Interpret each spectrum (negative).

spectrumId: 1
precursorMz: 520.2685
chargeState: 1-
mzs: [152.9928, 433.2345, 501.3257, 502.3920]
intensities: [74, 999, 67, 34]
annotation: [null, "C21H38O7P- (C3H5NO2 lost)", null, null]
-> A weak lead: LPS 18:2, C24H44NO9P, [M-H]-. (p = 0.69). Eluted at 5194 s. CE 35.

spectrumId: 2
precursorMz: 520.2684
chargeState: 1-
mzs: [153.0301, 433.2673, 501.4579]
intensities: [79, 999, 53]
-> Tentative composition C24H43NO9P-. This scan alone may not settle the call. Eluted at 5191 s. CE 35.

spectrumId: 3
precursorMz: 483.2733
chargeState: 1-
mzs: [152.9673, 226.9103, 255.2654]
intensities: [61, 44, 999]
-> Composition C22H44O9P-; not identified further. This scan alone may not settle the call. Much of the strong signal is not assigned to this ion. Eluted at 5174 s. CE 35.

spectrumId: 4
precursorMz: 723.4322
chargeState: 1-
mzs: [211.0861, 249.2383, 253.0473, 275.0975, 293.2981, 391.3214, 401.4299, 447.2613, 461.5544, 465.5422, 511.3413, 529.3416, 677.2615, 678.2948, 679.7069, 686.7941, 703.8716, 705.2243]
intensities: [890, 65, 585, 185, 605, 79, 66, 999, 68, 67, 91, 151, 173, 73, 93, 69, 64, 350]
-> Tentative composition C39H63O12-. This scan alone may not settle the call. Much of the strong signal is not assigned to this ion. Eluted at 5199 s. CE 35.

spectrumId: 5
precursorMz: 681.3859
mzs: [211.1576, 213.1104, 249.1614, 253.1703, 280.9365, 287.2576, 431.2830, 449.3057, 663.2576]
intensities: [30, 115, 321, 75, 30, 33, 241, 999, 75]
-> Tentative composition C36H57O12-. This scan alone may not settle the call. Much of the strong signal is not assigned to this ion. Eluted at 5188 s. CE 35.

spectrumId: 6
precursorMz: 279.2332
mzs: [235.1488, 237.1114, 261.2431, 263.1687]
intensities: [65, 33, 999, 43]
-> Tentative composition C18H31O2-. Much of the strong signal is not assigned to this ion. Eluted at 5183 s. CE 35.

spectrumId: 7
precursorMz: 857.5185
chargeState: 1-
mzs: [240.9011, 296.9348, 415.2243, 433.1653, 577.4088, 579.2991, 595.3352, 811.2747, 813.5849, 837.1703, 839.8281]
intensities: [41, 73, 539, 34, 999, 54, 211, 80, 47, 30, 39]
annotation: [null, null, "C21H36O6P-", null, "C34H57O7-", null, null, null, null, null, null]
-> Tentative composition C45H78O13P-. Class: Glycerophospholipids. (p = 0.57). Eluted at 5195 s. CE 35.

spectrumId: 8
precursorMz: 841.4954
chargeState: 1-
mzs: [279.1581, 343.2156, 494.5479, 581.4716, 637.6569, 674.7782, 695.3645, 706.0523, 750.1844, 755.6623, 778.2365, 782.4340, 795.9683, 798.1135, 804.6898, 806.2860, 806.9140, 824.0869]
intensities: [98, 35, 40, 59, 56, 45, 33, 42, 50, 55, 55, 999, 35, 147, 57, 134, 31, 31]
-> Tentative composition C44H73O15-. This scan alone may not settle the call. Much of the strong signal is not assigned to this ion. Eluted at 5171 s. CE 35.

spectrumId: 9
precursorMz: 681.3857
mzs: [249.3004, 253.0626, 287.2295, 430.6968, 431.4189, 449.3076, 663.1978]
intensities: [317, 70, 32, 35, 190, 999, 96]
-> Tentative composition C36H57O12-. This scan alone may not settle the call. Eluted at 5183 s. CE 35.

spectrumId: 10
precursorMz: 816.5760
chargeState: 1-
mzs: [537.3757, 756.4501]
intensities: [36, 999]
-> Tentative composition C44H83NO10P-. Much of the strong signal is not assigned to this ion. Eluted at 5187 s. CE 35.

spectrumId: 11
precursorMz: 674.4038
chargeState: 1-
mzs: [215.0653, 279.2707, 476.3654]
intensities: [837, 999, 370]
annotation: [null, "C19H35O-", null]
-> A weak lead: PS 28:2, C34H62NO10P, [M-H]-. This scan alone may not settle the call. (p = 0.53). Eluted at 5179 s. CE 35.

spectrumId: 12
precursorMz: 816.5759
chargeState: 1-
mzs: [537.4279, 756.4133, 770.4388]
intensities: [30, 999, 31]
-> Composition C44H83NO10P-; not identified further. Much of the strong signal is not assigned to this ion. Eluted at 5192 s. CE 35.

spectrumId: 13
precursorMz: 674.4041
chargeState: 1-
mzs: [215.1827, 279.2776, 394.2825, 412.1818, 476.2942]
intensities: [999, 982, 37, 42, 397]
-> Tentative composition C34H61NO10P-. This scan alone may not settle the call. Eluted at 5178 s. CE 35.

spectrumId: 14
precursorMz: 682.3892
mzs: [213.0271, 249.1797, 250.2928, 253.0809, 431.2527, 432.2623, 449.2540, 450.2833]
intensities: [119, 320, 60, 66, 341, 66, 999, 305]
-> Tentative composition C36H57O12-. What was isolated is the M+1 isotope of that ion. (p = 0.74). Eluted at 5189 s. CE 35.

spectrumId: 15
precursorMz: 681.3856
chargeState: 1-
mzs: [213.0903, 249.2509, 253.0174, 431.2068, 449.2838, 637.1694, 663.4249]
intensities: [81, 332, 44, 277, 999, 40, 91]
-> Tentative composition C36H57O12-. This scan alone may not settle the call. Much of the strong signal is not assigned to this ion. Eluted at 5185 s. CE 35.

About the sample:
Listed for the study as a whole: Petroselinum crispum, blank sample
MS platform: LTQ-FT (Thermo Fisher Scientific)
Sample metadata: treatment: greenhouse grown, 34S labeled; tissue: shoot; organism: Petroselinum crispum; cultivar: Paramount
Study: LC-MS analysis of parsley
